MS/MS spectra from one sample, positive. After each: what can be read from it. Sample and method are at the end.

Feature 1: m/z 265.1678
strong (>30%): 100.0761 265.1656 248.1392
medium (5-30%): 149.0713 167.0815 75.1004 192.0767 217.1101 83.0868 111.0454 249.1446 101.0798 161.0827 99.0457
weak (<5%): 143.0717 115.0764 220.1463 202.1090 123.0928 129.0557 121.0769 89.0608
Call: Best ion formula, uncertain: C13H21N4O2+. This scan alone may not settle the call. RT = 157 s.
Peaks: m/z 83.0868 C6H11+ (C7H10N4O2 lost) | m/z 99.0457 C5H7O2+ (C8H14N4 lost) | m/z 100.0761 C5H10NO+ (C8H11N3O lost) | m/z 111.0454 C6H7O2+ (C7H14N4 lost) | m/z 115.0764 C6H11O2+ (C7H10N4 lost) | m/z 149.0713 C8H9N2O+ (C5H12N2O lost) | m/z 161.0827 C8H9N4+ (C5H12O2 lost) | m/z 167.0815 C8H11N2O2+ (C5H10N2 lost) | m/z 192.0767 C9H10N3O2+ (C4H11N lost) | m/z 217.1101 C11H13N4O+ (C2H8O lost) | m/z 248.1392 C13H18N3O2+ (NH3 lost) | m/z 265.1656 C13H21N4O2+ precursor

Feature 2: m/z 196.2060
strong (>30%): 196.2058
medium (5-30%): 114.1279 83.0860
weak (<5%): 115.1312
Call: Likely N,N-Dicyclohexylmethylamine, CN(C1CCCCC1)C1CCCCC1 (C13H25N, [M+H]+). Class: Organonitrogen compounds. RT = 158 s.
Peaks: m/z 83.0860 C6H11+ (*C1CCCCC1) | m/z 114.1279 C7H16N+ (*N(C)C1CCCCC1) | m/z 196.2058 C13H26N+ precursor
Possible structures for C13H25N [M+H]+ (probability): N,N-Dicyclohexylmethylamine, CN(C1CCCCC1)C1CCCCC1 (0.88) | N-hept-6-enylcyclohexanamine, C=CCCCCCNC1CCCCC1 (0.05) | something else (0.07)

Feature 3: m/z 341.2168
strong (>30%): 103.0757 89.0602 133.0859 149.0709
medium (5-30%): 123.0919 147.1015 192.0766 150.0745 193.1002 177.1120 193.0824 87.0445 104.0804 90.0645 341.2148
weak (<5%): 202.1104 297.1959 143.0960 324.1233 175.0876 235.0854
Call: Likely formula C15H32O8 ([M+H]+, ion C15H33O8+). Class: Organooxygen compounds. RT = 159 s.
Peaks: m/z 87.0445 C4H7O2+ | m/z 89.0602 C4H9O2+ | m/z 103.0757 C5H11O2+ | m/z 147.1015 C7H15O3+ (C8H18O5 lost) | m/z 177.1120 C8H17O4+ (C7H16O4 lost) | m/z 341.2148 C15H33O8+ precursor
Possible structures for C15H32O8 [M+H]+ (probability): COCCOCCOCCOCCOCCOCCOCCO (0.27) | something else (0.73)

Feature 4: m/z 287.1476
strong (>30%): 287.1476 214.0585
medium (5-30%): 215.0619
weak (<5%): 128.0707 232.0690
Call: Best ion formula, uncertain: C13H20N4NaO2+. Another ion of the same compound would help confirm this. RT = 160 s.
Peaks: m/z 214.0585 C9H9N3NaO2+ (C4H11N lost) | m/z 287.1476 C13H20N4NaO2+ precursor

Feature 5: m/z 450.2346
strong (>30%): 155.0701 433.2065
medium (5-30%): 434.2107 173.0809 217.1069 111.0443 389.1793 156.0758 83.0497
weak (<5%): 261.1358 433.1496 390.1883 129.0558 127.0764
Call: Likely 1,4,7,14,17,20-hexaoxacyclohexacosane-8,13,21,26-tetrone, O=C1CCCCC(=O)OCCOCCOC(=O)CCCCC(=O)OCCOCCO1 (C20H32O10, [M+NH4]+). RT = 160 s.
Peaks: m/z 83.0497 C5H7O+ | m/z 111.0443 C6H7O2+ | m/z 217.1069 C10H17O5+ | m/z 261.1358 C12H21O6+ (C8H15NO4 lost) | m/z 389.1793 C18H29O9+ (C2H7NO lost) | m/z 433.2065 C20H33O10+ (NH3 lost)
Possible structures for C20H32O10 [M+NH4]+ (probability): 1,4,7,14,17,20-hexaoxacyclohexacosane-8,13,21,26-tetrone, O=C1CCCCC(=O)OCCOCCOC(=O)CCCCC(=O)OCCOCCO1 (0.74) | something else (0.26)

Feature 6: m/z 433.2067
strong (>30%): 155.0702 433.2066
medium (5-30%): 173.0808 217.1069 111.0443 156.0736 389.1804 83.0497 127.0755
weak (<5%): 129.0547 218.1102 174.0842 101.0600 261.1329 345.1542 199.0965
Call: [M+H]+ of C20H32O10; best candidate, uncertain: 1,4,7,14,17,20-hexaoxacyclohexacosane-8,13,21,26-tetrone, O=C1CCCCC(=O)OCCOCCOC(=O)CCCCC(=O)OCCOCCO1. Class: Carboxylic acids and derivatives. RT = 160 s.
Peaks: m/z 83.0497 C5H7O+ | m/z 111.0443 C6H7O2+ | m/z 127.0755 C7H11O2+ | m/z 129.0547 C6H9O3+ | m/z 217.1069 C10H17O5+ | m/z 389.1804 C18H29O9+ (C2H4O lost) | m/z 433.2066 C20H33O10+ precursor
Possible structures for C20H32O10 [M+H]+ (probability): 1,4,7,14,17,20-hexaoxacyclohexacosane-8,13,21,26-tetrone, O=C1CCCCC(=O)OCCOCCOC(=O)CCCCC(=O)OCCOCCO1 (0.67) | something else (0.33)

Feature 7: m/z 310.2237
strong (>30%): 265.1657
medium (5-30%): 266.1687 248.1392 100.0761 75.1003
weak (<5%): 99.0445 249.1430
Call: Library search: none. Tentative formulas, best first: C14H32NO6+, score 0.29. Losses from the precursor: C2H7N to 265.1657. RT = 161 s

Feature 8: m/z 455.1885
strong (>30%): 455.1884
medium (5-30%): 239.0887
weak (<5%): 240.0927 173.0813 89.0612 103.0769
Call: Best ion formula, uncertain: C20H32NaO10+. Another ion of the same compound would help confirm this. RT = 163 s.
Peaks: m/z 89.0612 C4H9O2+ | m/z 103.0769 C5H11O2+ | m/z 239.0887 C10H16NaO5+ | m/z 455.1884 C20H32NaO10+ precursor

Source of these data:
Species: Homo sapiens
Mass spectrometer: Q Exactive
Study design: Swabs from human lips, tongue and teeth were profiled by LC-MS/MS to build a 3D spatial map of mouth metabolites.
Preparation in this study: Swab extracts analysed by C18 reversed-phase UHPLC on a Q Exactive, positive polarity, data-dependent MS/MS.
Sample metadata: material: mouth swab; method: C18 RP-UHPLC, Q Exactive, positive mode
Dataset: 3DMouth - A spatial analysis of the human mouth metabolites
